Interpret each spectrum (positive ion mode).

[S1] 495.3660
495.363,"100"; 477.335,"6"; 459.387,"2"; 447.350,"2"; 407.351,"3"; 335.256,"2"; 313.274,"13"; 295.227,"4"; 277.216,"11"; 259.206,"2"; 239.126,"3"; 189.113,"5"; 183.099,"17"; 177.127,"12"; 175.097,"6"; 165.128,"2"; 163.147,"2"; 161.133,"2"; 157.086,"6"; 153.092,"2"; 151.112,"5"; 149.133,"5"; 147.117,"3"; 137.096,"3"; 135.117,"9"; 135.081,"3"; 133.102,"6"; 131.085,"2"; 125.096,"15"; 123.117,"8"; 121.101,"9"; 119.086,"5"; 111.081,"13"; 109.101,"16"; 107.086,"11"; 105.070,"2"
Low-mass fragments fit 161.133 C12H17+, 157.086 C8H13O3+, 147.117 C11H15+, 137.096 C9H13O+, 135.117 C10H15+, 135.081 C9H11O+, 133.102 C10H13+, 131.085 C10H11+, 125.096 C8H13O+, 123.117 C9H15+, 119.086 C9H11+, 111.081 C7H11O+, 109.101 C8H13+, 107.086 C8H11+, 105.070 C8H9+. Eluted at 7.1 min.

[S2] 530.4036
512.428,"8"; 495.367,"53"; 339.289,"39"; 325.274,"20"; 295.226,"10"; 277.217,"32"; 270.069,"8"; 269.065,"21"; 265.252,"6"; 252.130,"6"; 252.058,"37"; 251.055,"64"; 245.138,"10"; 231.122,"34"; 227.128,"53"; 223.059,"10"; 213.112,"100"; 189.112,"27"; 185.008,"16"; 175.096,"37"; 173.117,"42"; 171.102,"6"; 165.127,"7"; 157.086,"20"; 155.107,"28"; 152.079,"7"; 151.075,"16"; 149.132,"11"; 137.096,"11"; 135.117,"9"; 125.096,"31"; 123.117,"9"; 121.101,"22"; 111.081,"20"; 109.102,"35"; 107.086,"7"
Low-mass fragments fit 173.117 C9H17O3+, 171.102 C9H15O3+, 165.127 C11H17O+, 157.086 C8H13O3+, 155.107 C9H15O2+, 149.132 C11H17+, 137.096 C9H13O+, 135.117 C10H15+, 125.096 C8H13O+, 123.117 C9H15+, 111.081 C7H11O+, 109.102 C8H13+, 107.086 C8H11+. Eluted at 7.1 min.

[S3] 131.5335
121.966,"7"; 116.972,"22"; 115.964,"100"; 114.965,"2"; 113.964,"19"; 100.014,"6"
Reads as inorganic or metal-containing ion. Eluted at 7.1 min.

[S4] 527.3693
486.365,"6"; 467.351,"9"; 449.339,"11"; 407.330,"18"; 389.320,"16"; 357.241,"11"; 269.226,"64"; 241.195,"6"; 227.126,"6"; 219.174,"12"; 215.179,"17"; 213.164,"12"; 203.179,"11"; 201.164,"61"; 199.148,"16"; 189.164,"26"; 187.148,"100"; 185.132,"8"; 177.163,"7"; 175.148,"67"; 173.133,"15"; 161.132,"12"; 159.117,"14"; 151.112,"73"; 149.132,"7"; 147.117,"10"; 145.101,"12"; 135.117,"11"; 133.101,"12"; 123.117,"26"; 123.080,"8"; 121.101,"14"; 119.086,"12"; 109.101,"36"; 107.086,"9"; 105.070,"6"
Low-mass fragments fit 173.133 C13H17+, 161.132 C12H17+, 159.117 C12H15+, 151.112 C10H15O+, 149.132 C11H17+, 147.117 C11H15+, 145.101 C11H13+, 135.117 C10H15+, 133.101 C10H13+, 123.117 C9H15+, 123.080 C8H11O+, 119.086 C9H11+, 109.101 C8H13+, 107.086 C8H11+, 105.070 C8H9+. Eluted at 7.2 min.

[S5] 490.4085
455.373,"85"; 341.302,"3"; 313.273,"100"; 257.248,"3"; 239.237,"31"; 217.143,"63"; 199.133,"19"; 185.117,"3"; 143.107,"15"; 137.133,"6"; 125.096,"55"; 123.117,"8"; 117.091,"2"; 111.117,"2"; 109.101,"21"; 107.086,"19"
Low-mass fragments fit 143.107 C8H15O2+, 137.133 C10H17+, 125.096 C8H13O+, 123.117 C9H15+, 109.101 C8H13+, 107.086 C8H11+. Eluted at 7.2 min.

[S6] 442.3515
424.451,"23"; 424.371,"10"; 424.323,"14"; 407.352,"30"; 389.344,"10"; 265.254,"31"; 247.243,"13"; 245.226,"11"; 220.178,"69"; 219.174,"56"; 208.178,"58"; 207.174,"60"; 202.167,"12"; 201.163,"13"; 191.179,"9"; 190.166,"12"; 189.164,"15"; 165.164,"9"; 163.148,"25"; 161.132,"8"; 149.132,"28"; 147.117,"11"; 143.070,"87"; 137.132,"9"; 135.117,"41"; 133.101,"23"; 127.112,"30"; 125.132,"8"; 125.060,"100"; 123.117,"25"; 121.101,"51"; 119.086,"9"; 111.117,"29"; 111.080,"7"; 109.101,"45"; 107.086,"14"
Low-mass fragments fit 165.164 C12H21+, 163.148 C12H19+, 161.132 C12H17+, 149.132 C11H17+, 147.117 C11H15+, 143.070 C7H11O3+, 137.132 C10H17+, 135.117 C10H15+, 133.101 C10H13+, 127.112 C8H15O+, 125.132 C9H17+, 125.060 C7H9O2+, 123.117 C9H15+, 119.086 C9H11+, 111.117 C8H15+, 111.080 C7H11O+, 109.101 C8H13+, 107.086 C8H11+. Eluted at 7.2 min.

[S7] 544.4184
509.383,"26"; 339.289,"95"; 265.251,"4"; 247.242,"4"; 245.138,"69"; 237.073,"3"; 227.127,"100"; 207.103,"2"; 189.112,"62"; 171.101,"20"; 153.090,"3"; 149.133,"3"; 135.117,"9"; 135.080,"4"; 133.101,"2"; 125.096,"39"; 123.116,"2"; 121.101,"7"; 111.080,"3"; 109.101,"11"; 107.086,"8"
Low-mass fragments fit 171.101 C9H15O3+, 135.117 C10H15+, 125.096 C8H13O+, 109.101 C8H13+, 107.086 C8H11+. Eluted at 7.2 min.

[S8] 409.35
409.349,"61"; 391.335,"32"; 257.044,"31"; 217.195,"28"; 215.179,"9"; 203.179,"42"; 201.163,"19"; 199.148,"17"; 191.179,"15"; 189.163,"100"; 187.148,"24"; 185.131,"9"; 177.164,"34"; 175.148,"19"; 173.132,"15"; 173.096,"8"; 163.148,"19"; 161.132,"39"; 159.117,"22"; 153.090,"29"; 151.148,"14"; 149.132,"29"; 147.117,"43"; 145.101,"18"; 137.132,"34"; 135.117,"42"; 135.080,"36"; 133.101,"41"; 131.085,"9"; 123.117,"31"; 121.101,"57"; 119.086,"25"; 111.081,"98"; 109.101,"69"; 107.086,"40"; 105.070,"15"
Low-mass fragments fit 173.132 C13H17+, 163.148 C12H19+, 161.132 C12H17+, 159.117 C12H15+, 151.148 C11H19+, 149.132 C11H17+, 147.117 C11H15+, 145.101 C11H13+, 137.132 C10H17+, 135.117 C10H15+, 135.080 C9H11O+, 133.101 C10H13+, 131.085 C10H11+, 123.117 C9H15+, 119.086 C9H11+, 111.081 C7H11O+, 109.101 C8H13+, 107.086 C8H11+, 105.070 C8H9+. Eluted at 7.2 min.

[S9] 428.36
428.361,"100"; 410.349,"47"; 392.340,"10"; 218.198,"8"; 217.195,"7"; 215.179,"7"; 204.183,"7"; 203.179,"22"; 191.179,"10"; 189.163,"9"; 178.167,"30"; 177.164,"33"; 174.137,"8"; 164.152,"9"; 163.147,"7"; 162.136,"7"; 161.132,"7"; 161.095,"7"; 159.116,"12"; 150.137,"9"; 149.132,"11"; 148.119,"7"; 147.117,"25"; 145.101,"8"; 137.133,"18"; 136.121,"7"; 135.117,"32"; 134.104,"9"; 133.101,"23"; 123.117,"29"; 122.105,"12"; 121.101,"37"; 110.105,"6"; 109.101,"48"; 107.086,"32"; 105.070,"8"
Likely formula C29H46O2 ([M+H]+, ion C29H47O2+). What was isolated is the M+1 isotope of that ion. Eluted at 7.2 min.

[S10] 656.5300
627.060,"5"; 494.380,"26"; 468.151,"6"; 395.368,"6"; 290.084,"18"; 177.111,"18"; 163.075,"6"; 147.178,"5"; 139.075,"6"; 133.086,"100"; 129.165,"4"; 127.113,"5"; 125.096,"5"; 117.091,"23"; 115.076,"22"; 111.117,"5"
Low-mass fragments fit 139.075 C8H11O2+, 133.086 C6H13O3+, 117.091 C6H13O2+, 115.076 C6H11O2+, 111.117 C8H15+. Commonly read as 133.086 (polyethylene glycol unit), though other structures fit. Eluted at 7.2 min.

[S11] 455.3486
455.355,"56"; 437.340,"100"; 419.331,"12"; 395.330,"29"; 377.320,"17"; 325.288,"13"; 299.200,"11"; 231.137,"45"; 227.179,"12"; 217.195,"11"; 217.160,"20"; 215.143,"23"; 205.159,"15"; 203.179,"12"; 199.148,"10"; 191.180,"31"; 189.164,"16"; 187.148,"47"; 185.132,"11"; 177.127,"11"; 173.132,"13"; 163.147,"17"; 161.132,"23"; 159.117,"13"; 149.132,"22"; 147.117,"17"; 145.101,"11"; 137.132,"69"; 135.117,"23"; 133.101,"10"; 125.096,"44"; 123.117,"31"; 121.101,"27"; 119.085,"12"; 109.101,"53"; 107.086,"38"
Low-mass fragments fit 173.132 C13H17+, 163.147 C12H19+, 161.132 C12H17+, 159.117 C12H15+, 149.132 C11H17+, 147.117 C11H15+, 145.101 C11H13+, 137.132 C10H17+, 135.117 C10H15+, 133.101 C10H13+, 125.096 C8H13O+, 123.117 C9H15+, 119.085 C9H11+, 109.101 C8H13+, 107.086 C8H11+. Eluted at 7.2 min.

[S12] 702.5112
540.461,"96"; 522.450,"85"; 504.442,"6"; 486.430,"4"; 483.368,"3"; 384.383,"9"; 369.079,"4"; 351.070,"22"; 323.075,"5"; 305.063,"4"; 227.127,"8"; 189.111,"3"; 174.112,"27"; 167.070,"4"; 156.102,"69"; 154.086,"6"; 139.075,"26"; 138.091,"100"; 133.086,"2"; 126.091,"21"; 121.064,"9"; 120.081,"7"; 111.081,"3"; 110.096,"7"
Low-mass fragments fit 174.112 C8H16NO3+, 156.102 C8H14NO2+, 154.086 C8H12NO2+, 138.091 C8H12NO+, 126.091 C7H12NO+, 121.064 C8H9O+, 120.081 C8H10N+, 110.096 C7H12N+. Eluted at 7.2 min.

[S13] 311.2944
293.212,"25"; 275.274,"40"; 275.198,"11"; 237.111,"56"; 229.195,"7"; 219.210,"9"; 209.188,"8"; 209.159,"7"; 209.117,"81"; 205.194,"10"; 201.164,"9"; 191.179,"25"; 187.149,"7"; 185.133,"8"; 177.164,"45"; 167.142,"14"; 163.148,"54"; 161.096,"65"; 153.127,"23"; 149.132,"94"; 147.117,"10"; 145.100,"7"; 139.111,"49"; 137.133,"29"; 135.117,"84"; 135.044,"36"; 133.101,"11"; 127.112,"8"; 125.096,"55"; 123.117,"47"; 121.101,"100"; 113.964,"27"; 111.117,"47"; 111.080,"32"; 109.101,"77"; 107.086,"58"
Low-mass fragments fit 153.127 C10H17O+, 139.111 C9H15O+, 137.133 C10H17+, 127.112 C8H15O+, 125.096 C8H13O+, 123.117 C9H15+, 111.117 C8H15+, 111.080 C7H11O+, 109.101 C8H13+, 107.086 C8H11+. Eluted at 7.2 min.

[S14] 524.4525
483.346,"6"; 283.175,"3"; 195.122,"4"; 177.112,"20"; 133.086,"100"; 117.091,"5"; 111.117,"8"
Low-mass fragments fit 133.086 C6H13O3+, 117.091 C6H13O2+, 111.117 C8H15+. Commonly read as 133.086 (polyethylene glycol unit), though other structures fit. Eluted at 7.2 min.

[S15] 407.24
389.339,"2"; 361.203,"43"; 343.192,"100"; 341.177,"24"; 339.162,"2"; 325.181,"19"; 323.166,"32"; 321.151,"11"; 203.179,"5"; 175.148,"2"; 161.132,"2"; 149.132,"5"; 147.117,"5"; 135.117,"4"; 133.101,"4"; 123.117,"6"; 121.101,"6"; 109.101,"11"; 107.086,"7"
Low-mass fragments fit 149.132 C11H17+, 147.117 C11H15+, 123.117 C9H15+, 109.101 C8H13+, 107.086 C8H11+. Eluted at 7.2 min.

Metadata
Organisms in the study include: Homo sapiens, Felis catus
MS platform: qExactive
Preparation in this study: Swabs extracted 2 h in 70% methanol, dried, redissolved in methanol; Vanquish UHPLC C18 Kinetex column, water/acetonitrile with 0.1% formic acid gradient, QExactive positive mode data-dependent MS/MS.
Extract: 70% methanol swab extract
Method: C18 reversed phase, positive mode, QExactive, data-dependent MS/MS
Title: Fermentation Festival Samples GNPS
Accession: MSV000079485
